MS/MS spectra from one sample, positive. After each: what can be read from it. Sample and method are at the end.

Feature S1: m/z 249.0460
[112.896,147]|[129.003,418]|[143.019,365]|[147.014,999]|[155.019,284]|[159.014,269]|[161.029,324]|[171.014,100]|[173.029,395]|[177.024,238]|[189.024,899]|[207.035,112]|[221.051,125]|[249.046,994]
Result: Precursor loses CO to 221.051, C2H2O to 207.035, C2H4O2 to 189.024. tR 0.3 min.

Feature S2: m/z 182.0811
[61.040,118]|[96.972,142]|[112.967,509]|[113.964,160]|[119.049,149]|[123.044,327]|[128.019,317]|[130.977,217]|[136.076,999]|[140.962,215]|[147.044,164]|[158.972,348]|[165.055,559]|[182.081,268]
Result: Tentatively Tyrosine, NC(Cc1ccc(O)cc1)C(=O)O (C9H11NO3, [M+H]+). Confidence 0.65. tR 0.3 min.
Peak formulas, by exact mass: 119.049 C8H7O+ (CH5NO2 lost); 123.044 C7H7O2+ (C2H5NO lost); 136.076 C8H10NO+ (CH2O2 lost); 147.044 C9H7O2+ (H2O + NH3 lost); 165.055 C9H9O3+ (NH3 lost); 182.081 precursor
Possible structures for C9H11NO3 [M+H]+ (probability): Tyrosine, NC(Cc1ccc(O)cc1)C(=O)O, p=0.65; none of these, p=0.35

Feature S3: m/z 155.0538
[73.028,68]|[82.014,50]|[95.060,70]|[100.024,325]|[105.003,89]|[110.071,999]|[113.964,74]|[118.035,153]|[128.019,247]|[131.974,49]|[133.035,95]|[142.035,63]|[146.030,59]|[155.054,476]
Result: Best ion formula, uncertain: C3H8N4NaO2+. Much of the strong signal is not assigned to this ion. tR 0.3 min.

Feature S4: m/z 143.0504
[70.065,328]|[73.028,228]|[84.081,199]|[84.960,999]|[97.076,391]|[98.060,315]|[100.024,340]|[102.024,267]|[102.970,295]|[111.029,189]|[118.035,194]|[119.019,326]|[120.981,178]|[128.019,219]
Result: Small ions: 97.076 C5H9N2+, 70.065 C4H8N+. Possible markers: 70.065 (proline immonium). tR 0.3 min.

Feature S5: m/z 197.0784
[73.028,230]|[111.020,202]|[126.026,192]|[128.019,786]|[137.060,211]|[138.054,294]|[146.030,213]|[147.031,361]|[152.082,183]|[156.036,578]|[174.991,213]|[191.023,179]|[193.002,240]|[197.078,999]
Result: Composition C8H14NaO4+; not identified further. Another ion of the same compound would help confirm this. Much of the strong signal is not assigned to this ion. tR 0.3 min.

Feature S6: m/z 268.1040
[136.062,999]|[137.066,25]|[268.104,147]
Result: Likely Adenosine, Nc1ncnc2c1ncn2C1OC(CO)C(O)C1O (C10H13N5O4, [M+H]+). Confidence 0.81. tR 0.3 min.
Peak formulas, by exact mass: 136.062 C5H6N5+ protonated adenine; 268.104 precursor
Possible structures for C10H13N5O4 [M+H]+ (probability): Adenosine, Nc1ncnc2c1ncn2C1OC(CO)C(O)C1O, p=0.81; none of these, p=0.19

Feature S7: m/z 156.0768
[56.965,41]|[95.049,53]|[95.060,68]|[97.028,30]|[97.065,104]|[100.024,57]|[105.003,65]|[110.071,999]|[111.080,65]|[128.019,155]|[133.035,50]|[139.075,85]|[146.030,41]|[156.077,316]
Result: C6H10N3O2+; most likely C6H9N3O2 as [M+H]+. No structure assigned. A better scan would help confirm this. Confidence 0.92. tR 0.3 min.
Peak formulas, by exact mass: 95.060 C5H7N2+ (CH3NO2 lost); 110.071 C5H8N3+ (CH2O2 lost); 156.077 precursor
Possible structures for C6H9N3O2 [M+H]+ (probability): histidine, NC(Cc1c[nH]cn1)C(=O)O, p=0.43; none of these, p=0.57

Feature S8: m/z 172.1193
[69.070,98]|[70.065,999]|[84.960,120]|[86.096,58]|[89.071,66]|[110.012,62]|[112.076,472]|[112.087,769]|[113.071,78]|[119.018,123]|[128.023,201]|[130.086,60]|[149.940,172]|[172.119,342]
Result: C6H14N5O+; most likely C6H13N5O as [M+H]+. No structure assigned. Confidence 0.74. tR 0.3 min.
Peak formulas, by exact mass: 70.065 C4H8N+; 89.071 C3H9N2O+ (C3H5N3 lost); 112.087 C5H10N3+ (CH4N2O lost); 113.071 C5H9N2O+ (CH5N3 lost); 172.119 precursor

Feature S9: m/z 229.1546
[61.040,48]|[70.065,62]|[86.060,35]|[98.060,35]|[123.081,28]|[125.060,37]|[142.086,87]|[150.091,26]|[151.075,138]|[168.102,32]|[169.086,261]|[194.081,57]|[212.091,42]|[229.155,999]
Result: Best ion formula, uncertain: C11H21N2O3+. Confidence 0.77. tR 0.4 min.
Peak formulas, by exact mass: 70.065 C4H8N+; 86.060 C4H8NO+; 98.060 C5H8NO+; 123.081 C8H11O+; 125.060 C7H9O2+; 142.086 C7H12NO2+ (C4H9NO lost); 150.091 C9H12NO+ (C2H9NO2 lost); 151.075 C9H11O2+ (C2H10N2O lost); 168.102 C9H14NO2+ (C2H7NO lost); 169.086 C9H13O3+ (C2H8N2 lost); 229.155 precursor

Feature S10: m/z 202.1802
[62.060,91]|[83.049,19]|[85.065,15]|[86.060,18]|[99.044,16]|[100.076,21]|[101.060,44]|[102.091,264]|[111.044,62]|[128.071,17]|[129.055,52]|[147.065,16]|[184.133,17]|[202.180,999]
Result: [M+H]+ of C11H23NO2; a weak lead is 4-Hydroxy-1-(2-hydroxyethyl)-2,2,6,6-tetramethylpiperidine, CC1(C)CC(O)CC(C)(C)N1CCO or something close to it. Confidence 0.52. tR 0.4 min.
Peak formulas, by exact mass: 62.060 C2H8NO+; 83.049 C5H7O+; 85.065 C5H9O+; 86.060 C4H8NO+; 99.044 C5H7O2+; 100.076 C5H10NO+; 101.060 C5H9O2+; 102.091 C5H12NO+; 202.180 precursor
Possible structures for C11H23NO2 [M+H]+ (probability): 4-Hydroxy-1-(2-hydroxyethyl)-2,2,6,6-tetramethylpiperidine, CC1(C)CC(O)CC(C)(C)N1CCO, p=0.33; 1-ethoxy-2,2,6,6-tetramethylpiperidin-4-ol, CCON1C(C)(C)CC(O)CC1(C)C, p=0.03; 1-(2-hydroxyethyl)-2,2,5,5-tetramethylpiperidin-4-ol, CC1(C)CN(CCO)C(C)(C)CC1O, p=0.03; none of these, p=0.61

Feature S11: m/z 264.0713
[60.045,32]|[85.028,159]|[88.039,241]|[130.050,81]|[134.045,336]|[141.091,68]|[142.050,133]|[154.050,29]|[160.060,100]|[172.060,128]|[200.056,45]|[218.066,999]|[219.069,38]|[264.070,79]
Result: Tentatively 2-[bis(carboxymethyl)amino]pentanedioic acid, O=C(O)CCC(C(=O)O)N(CC(=O)O)CC(=O)O (C9H13NO8, [M+H]+). Likely class: Carboxylic acids and derivatives. Confidence 0.52. tR 0.4 min.
Peak formulas, by exact mass: 85.028 C4H5O2+; 88.039 C3H6NO2+; 130.050 C5H8NO3+; 134.045 C4H8NO4+; 142.050 C6H8NO3+; 160.060 C6H10NO4+; 172.060 C7H10NO4+ (C2H4O4 lost); 200.056 C8H10NO5+ (CH2O2 + H2O lost); 218.066 C8H12NO6+ (CH2O2 lost); 264.070 precursor
Possible structures for C9H13NO8 [M+H]+ (probability): 2-[bis(carboxymethyl)amino]pentanedioic acid, O=C(O)CCC(C(=O)O)N(CC(=O)O)CC(=O)O, p=0.52; 2-[bis(formyloxymethyl)amino]pentanedioic acid, O=COCN(COC=O)C(CCC(=O)O)C(=O)O, p=0.05; none of these, p=0.43

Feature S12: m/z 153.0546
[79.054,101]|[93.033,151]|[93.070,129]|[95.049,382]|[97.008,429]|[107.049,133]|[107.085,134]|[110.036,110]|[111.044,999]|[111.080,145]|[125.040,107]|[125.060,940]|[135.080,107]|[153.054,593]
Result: C8H9O3+; most likely C8H8O3 as [M+H]+. No structure assigned. Confidence 0.71. tR 0.4 min.
Peak formulas, by exact mass: 79.054 C6H7+ (C2H2O3 lost); 93.033 C6H5O+ (C2H4O2 lost); 95.049 C6H7O+ (C2H2O2 lost); 107.049 C7H7O+ (CH2O2 lost); 110.036 C6H6O2+•; 111.044 C6H7O2+ (C2H2O lost); 125.060 C7H9O2+ (CO lost); 153.054 precursor

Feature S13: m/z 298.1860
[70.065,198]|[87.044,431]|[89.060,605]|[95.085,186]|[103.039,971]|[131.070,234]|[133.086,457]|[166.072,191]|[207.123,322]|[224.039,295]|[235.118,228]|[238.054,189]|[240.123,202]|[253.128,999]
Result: C12H28NO7+; most likely C12H24O7 as [M+NH4]+. No structure assigned. A better scan would help confirm this. Confidence 0.87. tR 0.4 min.
Peak formulas, by exact mass: 87.044 C4H7O2+; 89.060 C4H9O2+; 95.085 C7H11+; 103.039 C4H7O3+; 131.070 C6H11O3+; 133.086 C6H13O3+; 207.123 C9H19O5+ (C3H9NO2 lost); 235.118 C10H19O6+ (C2H9NO lost); 253.128 C10H21O7+ (C2H7N lost)

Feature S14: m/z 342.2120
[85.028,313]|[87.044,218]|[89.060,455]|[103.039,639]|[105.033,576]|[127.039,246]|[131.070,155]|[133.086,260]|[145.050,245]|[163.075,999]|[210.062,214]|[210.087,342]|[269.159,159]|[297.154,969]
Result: C14H32NO8+; most likely C14H28O8 as [M+NH4]+. No structure assigned. Confidence 0.84. tR 0.4 min.
Peak formulas, by exact mass: 85.028 C4H5O2+; 87.044 C4H7O2+; 89.060 C4H9O2+; 103.039 C4H7O3+; 105.033 C7H5O+; 127.039 C6H7O3+; 131.070 C6H11O3+; 133.086 C6H13O3+; 145.050 C6H9O4+; 163.075 C10H11O2+; 269.159 C11H25O7+ (C3H7NO lost); 297.154 C12H25O8+ (C2H7N lost)
Possible structures for C14H28O8 [M+NH4]+ (probability): CCOC(=O)COCCOCCOCCOCCOCCO, p=0.12; none of these, p=0.88

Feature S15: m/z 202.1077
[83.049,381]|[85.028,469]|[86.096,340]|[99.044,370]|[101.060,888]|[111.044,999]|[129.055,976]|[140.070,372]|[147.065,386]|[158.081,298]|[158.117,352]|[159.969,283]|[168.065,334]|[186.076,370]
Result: Best ion formula, uncertain: C9H16NO4+. Confidence 0.59. tR 0.4 min.
Peak formulas, by exact mass: 83.049 C5H7O+; 85.028 C4H5O2+; 86.096 C5H12N+; 99.044 C5H7O2+; 101.060 C5H9O2+; 111.044 C6H7O2+ (C3H9NO2 lost); 129.055 C6H9O3+ (C3H7NO lost); 140.070 C7H10NO2+ (C2H6O2 lost); 147.065 C6H11O4+ (C3H5N lost); 158.081 C7H12NO3+ (C2H4O lost); 158.117 C8H16NO2+ (CO2 lost); 168.065 C8H10NO3+ (CH6O lost); 186.076 C8H12NO4+ (CH4 lost)

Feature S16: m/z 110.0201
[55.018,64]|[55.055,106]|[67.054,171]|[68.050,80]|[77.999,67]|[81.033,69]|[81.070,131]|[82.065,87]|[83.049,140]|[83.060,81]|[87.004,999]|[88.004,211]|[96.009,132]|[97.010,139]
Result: Reads as magnesium adduct ion (MgC2H4N3O+). A better scan would help confirm this. Confidence 0.89. tR 0.4 min.

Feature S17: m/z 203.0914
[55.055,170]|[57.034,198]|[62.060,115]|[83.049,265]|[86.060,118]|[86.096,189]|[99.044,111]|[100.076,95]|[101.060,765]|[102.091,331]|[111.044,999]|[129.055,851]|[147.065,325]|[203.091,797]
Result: Precursor loses C6H10O4 to 57.034. Small ions: 147.065 C6H11O4+, 129.055 C6H9O3+, 111.044 C6H7O2+, 101.060 C5H9O2+, 100.076 C5H10NO+, 99.044 C5H7O2+, 86.060 C4H8NO+, 83.049 C5H7O+, 62.060 C2H8NO+, 57.034 C3H5O+, 55.055 C4H7+. tR 0.4 min.

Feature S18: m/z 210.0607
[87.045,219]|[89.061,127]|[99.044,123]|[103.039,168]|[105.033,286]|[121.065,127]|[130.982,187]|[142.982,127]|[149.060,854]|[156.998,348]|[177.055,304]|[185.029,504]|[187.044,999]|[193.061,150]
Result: C6H12NO7+; most likely C6H8O7 as [M+NH4]+. No structure assigned. Much of the strong signal is not assigned to this ion. tR 0.4 min.

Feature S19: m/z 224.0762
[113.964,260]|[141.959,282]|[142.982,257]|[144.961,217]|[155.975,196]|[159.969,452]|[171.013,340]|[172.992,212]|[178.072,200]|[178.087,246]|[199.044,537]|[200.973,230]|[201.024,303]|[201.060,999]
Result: Best ion formula, uncertain: C7H14NO7+. Another ion of the same compound would help confirm this. Much of the strong signal is not assigned to this ion. tR 0.5 min.

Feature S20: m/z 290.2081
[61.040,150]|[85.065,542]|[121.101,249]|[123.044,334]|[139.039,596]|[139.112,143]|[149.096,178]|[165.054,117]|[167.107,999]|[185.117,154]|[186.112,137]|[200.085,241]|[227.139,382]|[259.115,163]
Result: Small ions: 167.107 C10H15O2+, 139.112 C9H15O+, 121.101 C9H13+, 85.065 C5H9O+. tR 0.5 min.

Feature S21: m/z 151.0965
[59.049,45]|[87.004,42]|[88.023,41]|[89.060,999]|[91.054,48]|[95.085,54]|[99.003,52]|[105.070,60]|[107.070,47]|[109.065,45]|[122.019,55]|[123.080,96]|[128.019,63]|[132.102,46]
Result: Likely Triethylene glycol, OCCOCCOCCO (C6H14O4, [M+H]+). Likely class: Organooxygen compounds. Confidence 0.77. tR 0.5 min.
Peak formulas, by exact mass: 59.049 C3H7O+ (C3H8O3 lost); 89.060 C4H9O2+ (C2H6O2 lost); 107.070 C4H11O3+ (C2H4O lost)
Possible structures for C6H14O4 [M+H]+ (probability): Triethylene glycol, OCCOCCOCCO, p=0.77; none of these, p=0.23

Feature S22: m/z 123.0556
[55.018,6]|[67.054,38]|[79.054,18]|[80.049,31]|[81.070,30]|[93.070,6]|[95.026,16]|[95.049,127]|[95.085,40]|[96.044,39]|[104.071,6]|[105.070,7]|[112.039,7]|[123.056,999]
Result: Composition C6H7N2O+; not identified further. tR 0.5 min.

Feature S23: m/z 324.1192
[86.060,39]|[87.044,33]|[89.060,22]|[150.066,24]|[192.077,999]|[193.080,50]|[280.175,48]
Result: Precursor loses C5H8O4 to 192.077. Tentative formulas, best first: C14H18N3O6+, score 0.42. tR 0.5 min.

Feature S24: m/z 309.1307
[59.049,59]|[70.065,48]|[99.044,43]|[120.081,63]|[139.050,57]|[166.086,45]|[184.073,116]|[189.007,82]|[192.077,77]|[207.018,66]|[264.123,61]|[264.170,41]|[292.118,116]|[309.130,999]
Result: Small ions: 139.050 C6H7N2O2+, 120.081 C8H10N+, 99.044 C5H7O2+, 70.065 C4H8N+, 59.049 C3H7O+. Possible markers: 120.081 (phenylalanine immonium), 70.065 (proline immonium). tR 0.5 min.

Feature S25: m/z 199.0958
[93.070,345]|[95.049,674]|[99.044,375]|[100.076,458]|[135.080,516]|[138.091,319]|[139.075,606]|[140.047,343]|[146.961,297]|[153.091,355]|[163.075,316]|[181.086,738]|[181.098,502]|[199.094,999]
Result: Precursor loses H2O to 181.086, CH2O2 to 153.091, C2H4O2 to 139.075, CH2O2 + H2O to 135.080. Small ions: 153.091 C9H13O2+, 139.075 C8H11O2+, 138.091 C8H12NO+, 135.080 C9H11O+, 99.044 C5H7O2+, 95.049 C6H7O+, 93.070 C7H9+. tR 0.5 min.

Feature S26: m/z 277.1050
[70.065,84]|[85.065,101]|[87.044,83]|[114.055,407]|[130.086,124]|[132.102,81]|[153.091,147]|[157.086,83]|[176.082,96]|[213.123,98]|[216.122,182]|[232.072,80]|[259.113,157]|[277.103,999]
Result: Small ions: 157.086 C8H13O3+, 132.102 C6H14NO2+, 130.086 C6H12NO2+, 114.055 C5H8NO2+, 87.044 C4H7O2+, 85.065 C5H9O+, 70.065 C4H8N+. Possible markers: 70.065 (proline immonium). tR 0.5 min.

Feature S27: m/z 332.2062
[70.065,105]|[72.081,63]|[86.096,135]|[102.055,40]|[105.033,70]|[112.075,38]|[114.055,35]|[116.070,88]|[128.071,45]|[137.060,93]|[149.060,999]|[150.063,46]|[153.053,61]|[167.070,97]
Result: C16H30NO6+; most likely C16H26O6 as [M+NH4]+. No structure assigned. A better scan would help confirm this. Confidence 0.70. tR 0.5 min.
Peak formulas, by exact mass: 105.033 C7H5O+; 137.060 C8H9O2+; 149.060 C9H9O2+; 167.070 C9H11O3+

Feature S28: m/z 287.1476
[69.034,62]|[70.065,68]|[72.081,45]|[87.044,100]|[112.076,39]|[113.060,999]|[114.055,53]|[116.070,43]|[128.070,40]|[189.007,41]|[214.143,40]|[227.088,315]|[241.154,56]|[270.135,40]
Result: Best ion formula, uncertain: C14H23O6+. A better scan would help confirm this. Confidence 0.66. tR 0.5 min.
Peak formulas, by exact mass: 69.034 C4H5O+; 87.044 C4H7O2+; 113.060 C6H9O2+
Possible structures for C14H22O6 [M+H]+ (probability): C=C(C)C(=O)OCCOCCOCCOC(=O)C(=C)C, p=0.28; none of these, p=0.72

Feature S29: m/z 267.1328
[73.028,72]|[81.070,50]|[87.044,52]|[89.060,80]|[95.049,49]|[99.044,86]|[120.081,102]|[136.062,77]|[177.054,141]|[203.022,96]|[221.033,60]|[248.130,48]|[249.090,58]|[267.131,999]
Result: Small ions: 136.062 C5H6N5+, 120.081 C8H10N+, 99.044 C5H7O2+, 95.049 C6H7O+, 89.060 C4H9O2+, 87.044 C4H7O2+, 81.070 C6H9+, 73.028 C3H5O2+. Possible markers: 136.062 (protonated adenine), 120.081 (phenylalanine immonium), 89.060 (polyethylene glycol unit). tR 0.5 min.

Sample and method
MS platform: Q Exactive
Sample: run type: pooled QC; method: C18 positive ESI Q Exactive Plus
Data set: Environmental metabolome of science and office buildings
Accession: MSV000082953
